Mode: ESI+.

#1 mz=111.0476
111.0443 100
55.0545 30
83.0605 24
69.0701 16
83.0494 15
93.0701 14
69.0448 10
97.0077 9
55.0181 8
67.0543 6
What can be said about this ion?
Unassigned. Elutes at 249 s.

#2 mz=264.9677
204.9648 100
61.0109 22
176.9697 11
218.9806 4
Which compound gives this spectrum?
Likely inorganic or metal-containing ion. Elutes at 324 s.

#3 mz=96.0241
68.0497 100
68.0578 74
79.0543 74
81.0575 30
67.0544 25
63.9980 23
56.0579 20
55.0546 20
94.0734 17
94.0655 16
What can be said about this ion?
Losses from the precursor: CH4O to 63.9980. Elutes at 317 s.

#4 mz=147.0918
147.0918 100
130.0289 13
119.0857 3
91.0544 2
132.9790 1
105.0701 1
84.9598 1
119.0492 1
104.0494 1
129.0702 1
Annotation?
Ion formula probably C9H11N2+. Elutes at 321 s.

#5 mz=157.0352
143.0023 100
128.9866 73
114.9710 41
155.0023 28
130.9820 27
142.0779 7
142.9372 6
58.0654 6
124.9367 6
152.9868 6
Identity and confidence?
Ion formula probably C4H13O2S2+. This ion alone may not settle the call. Elutes at 281 s.

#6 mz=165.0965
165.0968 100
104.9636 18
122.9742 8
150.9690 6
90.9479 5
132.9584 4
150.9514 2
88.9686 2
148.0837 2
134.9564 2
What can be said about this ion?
Unassigned. Elutes at 265 s.

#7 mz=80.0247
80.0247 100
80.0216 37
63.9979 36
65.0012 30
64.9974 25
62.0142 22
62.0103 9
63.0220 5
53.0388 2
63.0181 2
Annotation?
Composition C2H7OS+; not identified further. The selected precursor is its M+1 isotope peak. Elutes at 249 s.

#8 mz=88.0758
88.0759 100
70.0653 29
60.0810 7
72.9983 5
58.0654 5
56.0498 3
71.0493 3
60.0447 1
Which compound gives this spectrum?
C4H10NO+; most likely C4H9NO as [M+H]+. No structure assigned. A better scan would help confirm this. Elutes at 311 s.
Annotated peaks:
56.0498 C3H6N+ (CH4O lost)
58.0654 C3H8N+ (CH2O lost)
60.0447 C2H6NO+ (C2H4 lost)
60.0810 C3H10N+ (CO lost)
70.0653 C4H8N+ (H2O lost)
71.0493 C4H7O+ (NH3 lost)
88.0759 precursor
Possible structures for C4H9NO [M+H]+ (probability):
2-(1-Aziridinyl)ethanol, OCCN1CC1: 0.17
butanal oxime, CCCC=NO: 0.03
N-propylformamide, CCCNC=O: 0.03
other: 0.77

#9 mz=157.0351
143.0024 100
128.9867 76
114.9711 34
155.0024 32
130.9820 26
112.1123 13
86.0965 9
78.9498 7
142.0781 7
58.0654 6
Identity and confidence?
Ion formula probably C4H13O2S2+. This ion alone may not settle the call. Elutes at 226 s.

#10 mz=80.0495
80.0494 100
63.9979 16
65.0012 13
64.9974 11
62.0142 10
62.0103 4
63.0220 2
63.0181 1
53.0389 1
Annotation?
Ion formula probably C5H6N+. Elutes at 271 s.

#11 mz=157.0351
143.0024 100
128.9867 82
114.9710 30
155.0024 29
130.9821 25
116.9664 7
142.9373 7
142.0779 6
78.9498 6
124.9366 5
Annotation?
Ion formula probably C4H13O2S2+. This ion alone may not settle the call. Elutes at 313 s.

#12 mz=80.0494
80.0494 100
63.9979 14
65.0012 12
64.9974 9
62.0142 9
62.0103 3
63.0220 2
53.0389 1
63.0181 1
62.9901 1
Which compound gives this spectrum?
Ion formula probably C5H6N+. Elutes at 325 s.

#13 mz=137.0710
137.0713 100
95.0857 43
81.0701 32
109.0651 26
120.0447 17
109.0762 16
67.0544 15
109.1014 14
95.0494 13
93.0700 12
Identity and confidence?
Composition C7H9N2O+; not identified further. Elutes at 319 s.

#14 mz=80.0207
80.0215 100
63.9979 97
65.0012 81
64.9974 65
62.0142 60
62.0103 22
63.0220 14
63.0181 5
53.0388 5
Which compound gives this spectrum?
Losses from the precursor: H2O to 62.0103. Elutes at 318 s.

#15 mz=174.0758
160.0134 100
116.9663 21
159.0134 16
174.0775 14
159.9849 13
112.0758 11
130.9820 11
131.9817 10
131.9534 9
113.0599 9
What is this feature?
Small ions: 113.0599 C6H9O2+, 112.0758 C6H10NO+. Elutes at 326 s.

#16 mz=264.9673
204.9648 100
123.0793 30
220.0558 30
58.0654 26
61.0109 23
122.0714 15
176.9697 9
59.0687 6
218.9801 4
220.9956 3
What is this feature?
Likely inorganic or metal-containing ion. A better scan would help confirm this. Elutes at 243 s.

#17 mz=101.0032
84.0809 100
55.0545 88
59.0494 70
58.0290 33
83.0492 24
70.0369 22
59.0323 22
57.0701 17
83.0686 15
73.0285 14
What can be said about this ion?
No annotation. Elutes at 227 s.

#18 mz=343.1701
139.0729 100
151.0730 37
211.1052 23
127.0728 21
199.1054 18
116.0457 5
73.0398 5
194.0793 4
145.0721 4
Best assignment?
No confident match or formula. Elutes at 238 s.

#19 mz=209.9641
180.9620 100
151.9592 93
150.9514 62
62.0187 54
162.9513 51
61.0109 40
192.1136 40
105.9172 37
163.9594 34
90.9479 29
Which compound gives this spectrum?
Likely inorganic or metal-containing ion. Elutes at 284 s.

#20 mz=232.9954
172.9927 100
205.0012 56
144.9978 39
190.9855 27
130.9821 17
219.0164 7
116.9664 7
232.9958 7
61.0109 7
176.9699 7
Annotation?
Losses from the precursor: CO to 205.0012, C2H2O to 190.9855. Elutes at 292 s.

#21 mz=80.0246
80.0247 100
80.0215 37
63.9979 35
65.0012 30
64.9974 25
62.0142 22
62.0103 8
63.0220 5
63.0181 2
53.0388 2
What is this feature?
Composition C2H7OS+; not identified further. The selected precursor is its M+1 isotope peak. Elutes at 271 s.

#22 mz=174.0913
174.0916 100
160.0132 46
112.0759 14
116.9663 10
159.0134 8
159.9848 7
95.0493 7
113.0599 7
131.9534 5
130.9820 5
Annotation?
Small ions: 95.0493 C6H7O+. Elutes at 321 s.

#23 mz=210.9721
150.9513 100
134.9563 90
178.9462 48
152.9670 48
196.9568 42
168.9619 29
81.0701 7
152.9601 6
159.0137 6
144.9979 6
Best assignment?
Likely inorganic or metal-containing ion. Elutes at 282 s.

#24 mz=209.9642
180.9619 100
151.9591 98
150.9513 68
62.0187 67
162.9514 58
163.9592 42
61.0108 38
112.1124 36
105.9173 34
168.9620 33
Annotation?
Likely inorganic or metal-containing ion. Elutes at 317 s.

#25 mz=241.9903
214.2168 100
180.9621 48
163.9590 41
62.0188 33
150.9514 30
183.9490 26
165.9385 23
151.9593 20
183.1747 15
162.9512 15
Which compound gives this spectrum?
Likely inorganic or metal-containing ion. Elutes at 280 s.

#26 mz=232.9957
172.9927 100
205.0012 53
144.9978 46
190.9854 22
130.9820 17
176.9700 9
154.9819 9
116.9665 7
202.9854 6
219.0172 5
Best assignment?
Losses from the precursor: CO to 205.0012, C2H2O to 190.9854. Elutes at 238 s.

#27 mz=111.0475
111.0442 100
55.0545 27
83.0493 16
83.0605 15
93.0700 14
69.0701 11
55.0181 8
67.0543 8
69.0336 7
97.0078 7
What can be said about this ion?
No confident match or formula. Elutes at 271 s.

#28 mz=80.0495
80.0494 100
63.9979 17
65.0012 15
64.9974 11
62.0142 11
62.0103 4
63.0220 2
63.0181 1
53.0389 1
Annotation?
Ion formula probably C5H6N+. Elutes at 229 s.

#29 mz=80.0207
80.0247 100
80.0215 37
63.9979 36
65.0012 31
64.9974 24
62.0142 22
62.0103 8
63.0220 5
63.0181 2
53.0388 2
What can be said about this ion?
Losses from the precursor: H2O to 62.0103. Elutes at 254 s.

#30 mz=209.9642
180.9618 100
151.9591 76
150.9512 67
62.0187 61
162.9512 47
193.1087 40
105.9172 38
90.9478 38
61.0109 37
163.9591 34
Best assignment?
Likely inorganic or metal-containing ion. Elutes at 226 s.

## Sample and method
Acquired on: Q Exactive HF
This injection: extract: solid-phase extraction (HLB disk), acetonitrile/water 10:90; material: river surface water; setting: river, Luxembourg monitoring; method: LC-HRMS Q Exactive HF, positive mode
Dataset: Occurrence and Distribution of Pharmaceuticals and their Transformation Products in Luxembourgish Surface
